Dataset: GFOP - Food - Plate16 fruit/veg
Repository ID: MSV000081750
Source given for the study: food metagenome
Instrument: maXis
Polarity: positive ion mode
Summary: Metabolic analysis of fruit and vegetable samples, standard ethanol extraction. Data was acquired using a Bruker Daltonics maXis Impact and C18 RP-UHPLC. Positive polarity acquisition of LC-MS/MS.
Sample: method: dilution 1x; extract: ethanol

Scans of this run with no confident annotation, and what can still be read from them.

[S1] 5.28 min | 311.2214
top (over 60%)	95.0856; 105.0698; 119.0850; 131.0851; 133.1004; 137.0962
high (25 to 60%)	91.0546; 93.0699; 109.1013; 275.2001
Mass differences fit 2 H2O to 275.2001. C18H31O4+; most likely C18H30O4 as [M+H]+. No structure assigned.

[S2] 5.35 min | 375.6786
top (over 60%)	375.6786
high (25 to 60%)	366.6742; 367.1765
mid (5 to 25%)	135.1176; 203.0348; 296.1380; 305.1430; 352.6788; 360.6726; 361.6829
Formula: undetermined. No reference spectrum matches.

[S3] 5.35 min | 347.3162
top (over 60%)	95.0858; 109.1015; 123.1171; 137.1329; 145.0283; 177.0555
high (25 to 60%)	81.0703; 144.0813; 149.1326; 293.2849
Mass differences fit 3 H2O to 293.2849. Fragments with one fitting formula: 144.0813 C10H10N+, 137.1329 C10H17+, 123.1171 C9H15+, 109.1015 C8H13+, 95.0858 C7H11+, 81.0703 C6H9+. Formula: undetermined. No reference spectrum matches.

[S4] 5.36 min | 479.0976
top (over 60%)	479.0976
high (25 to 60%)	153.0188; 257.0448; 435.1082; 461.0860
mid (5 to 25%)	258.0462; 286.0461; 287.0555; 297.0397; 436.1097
Mass differences fit H2O to 461.0860, CO2 to 435.1082. Formula: undetermined. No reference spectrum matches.

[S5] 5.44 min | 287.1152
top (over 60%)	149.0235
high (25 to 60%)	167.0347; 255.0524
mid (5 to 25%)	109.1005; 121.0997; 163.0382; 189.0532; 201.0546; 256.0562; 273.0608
[M+Na]+ of C17H16N2O; best candidate, uncertain: N-[2-(1H-indol-3-yl)ethyl]benzamide, O=C(NCCc1c[nH]c2ccccc12)c1ccccc1. This ion alone may not settle the call.

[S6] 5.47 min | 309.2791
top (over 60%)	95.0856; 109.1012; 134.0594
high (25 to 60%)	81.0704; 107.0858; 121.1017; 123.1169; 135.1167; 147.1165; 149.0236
C20H37O2+; most likely C20H36O2 as [M+H]+. No structure assigned.

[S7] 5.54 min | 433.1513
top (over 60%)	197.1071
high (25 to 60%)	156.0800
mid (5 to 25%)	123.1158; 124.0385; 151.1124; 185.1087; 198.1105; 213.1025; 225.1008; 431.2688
C23H21N4O5+; most likely C23H20N4O5 as [M+H]+. No structure assigned.
Possible structures (probability): 0.30 Tryptoquivaline G, CC1(C)C(=O)N2c3ccccc3C3(CC(n4cnc5ccccc5c4=O)C(=O)O3)C2N1O as [M+H]+; 0.26 CC1(C)C(=O)N2c3ccccc3C(O)(CC(C(=O)O)n3cnc4ccccc4c3=O)C2N1O as [M+H-H2O]+; 0.44 not listed

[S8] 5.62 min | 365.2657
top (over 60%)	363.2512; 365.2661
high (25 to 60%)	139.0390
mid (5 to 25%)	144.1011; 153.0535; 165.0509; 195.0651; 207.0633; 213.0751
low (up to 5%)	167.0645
Fragments with one fitting formula: 139.0390 C7H7O3+. Formula: undetermined. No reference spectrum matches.

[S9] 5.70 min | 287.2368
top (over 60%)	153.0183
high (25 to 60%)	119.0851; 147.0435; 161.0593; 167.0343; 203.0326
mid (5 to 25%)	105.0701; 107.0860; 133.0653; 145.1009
The ion is C20H31O+. Some main peaks are unassigned, so the spectrum may be mixed.

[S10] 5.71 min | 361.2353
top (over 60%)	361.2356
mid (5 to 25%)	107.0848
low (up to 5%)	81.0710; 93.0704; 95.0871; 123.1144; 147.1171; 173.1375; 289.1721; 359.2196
C20H34NaO4+; most likely C20H34O4 as [M+Na]+. No structure assigned.

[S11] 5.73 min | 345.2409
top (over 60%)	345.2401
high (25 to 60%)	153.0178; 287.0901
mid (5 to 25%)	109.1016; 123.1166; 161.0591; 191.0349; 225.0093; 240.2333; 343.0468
Fragments with one fitting formula: 123.1166 C9H15+, 109.1016 C8H13+. Formula: undetermined. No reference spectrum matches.

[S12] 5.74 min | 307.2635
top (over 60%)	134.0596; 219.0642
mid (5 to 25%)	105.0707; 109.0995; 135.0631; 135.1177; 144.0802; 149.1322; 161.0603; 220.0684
Fragments with one fitting formula: 149.1322 C11H17+. Formula: undetermined. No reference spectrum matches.

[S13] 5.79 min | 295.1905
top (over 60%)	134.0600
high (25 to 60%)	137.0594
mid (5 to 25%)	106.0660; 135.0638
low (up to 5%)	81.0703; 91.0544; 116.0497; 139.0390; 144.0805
Best ion formula, uncertain: C17H27O4+. Some main peaks are unassigned, so the spectrum may be mixed.

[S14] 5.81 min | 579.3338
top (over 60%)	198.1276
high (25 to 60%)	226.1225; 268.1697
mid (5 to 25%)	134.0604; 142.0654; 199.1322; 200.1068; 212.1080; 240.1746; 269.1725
Fragments with one fitting formula: 142.0654 C10H8N+. Formula: undetermined. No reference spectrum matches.

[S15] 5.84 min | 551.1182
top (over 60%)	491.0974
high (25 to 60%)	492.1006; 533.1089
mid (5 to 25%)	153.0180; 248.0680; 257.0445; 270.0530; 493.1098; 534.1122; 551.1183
Mass differences fit H2O to 533.1089, C2H4O2 to 491.0974. Best ion formula, uncertain: C28H23O12+.
